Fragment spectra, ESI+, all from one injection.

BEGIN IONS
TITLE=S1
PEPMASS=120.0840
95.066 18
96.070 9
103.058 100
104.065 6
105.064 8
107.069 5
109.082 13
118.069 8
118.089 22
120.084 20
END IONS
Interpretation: Precursor loses NH3 to 103.058. Formula candidates: C5H14NS+, score 0.53. The first would be C5H13NS as [M+H]+. Eluted at 0.4 min.

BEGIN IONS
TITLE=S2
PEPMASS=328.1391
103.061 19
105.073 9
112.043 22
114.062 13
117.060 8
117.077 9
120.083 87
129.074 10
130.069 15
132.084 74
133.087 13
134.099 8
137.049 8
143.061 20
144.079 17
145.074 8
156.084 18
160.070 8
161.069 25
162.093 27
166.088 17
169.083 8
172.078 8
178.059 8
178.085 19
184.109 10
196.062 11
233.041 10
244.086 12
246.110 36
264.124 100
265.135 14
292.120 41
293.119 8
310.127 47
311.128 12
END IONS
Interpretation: Ion C15H22NO7+, likely [M+H]+ of C15H21NO7; structure open. Estimated probability 0.82. Eluted at 0.5 min.
Peaks:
  310.127 C15H20NO6+ (H2O lost)
  292.120 C15H18NO5+ (2 H2O lost)
  264.124 C14H18NO4+ (CH2O2 + H2O lost)
  244.086 C10H14NO6+ (C5H8O lost)
  196.062 C9H10NO4+
  172.078 C11H10NO+
  166.088 C9H12NO2+
  162.093 C10H12NO+
  134.099 C9H12N+

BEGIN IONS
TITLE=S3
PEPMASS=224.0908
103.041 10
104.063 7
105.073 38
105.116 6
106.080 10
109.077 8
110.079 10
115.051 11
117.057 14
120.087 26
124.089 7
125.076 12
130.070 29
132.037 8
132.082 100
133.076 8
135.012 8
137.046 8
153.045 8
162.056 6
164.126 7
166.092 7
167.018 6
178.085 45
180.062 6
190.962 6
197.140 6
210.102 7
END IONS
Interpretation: Ion C11H14NO4+, likely [M+H]+ of C11H13NO4; structure open. Eluted at 0.5 min.

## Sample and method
Source given for the study: animalia
Acquired on: maXis
Preparation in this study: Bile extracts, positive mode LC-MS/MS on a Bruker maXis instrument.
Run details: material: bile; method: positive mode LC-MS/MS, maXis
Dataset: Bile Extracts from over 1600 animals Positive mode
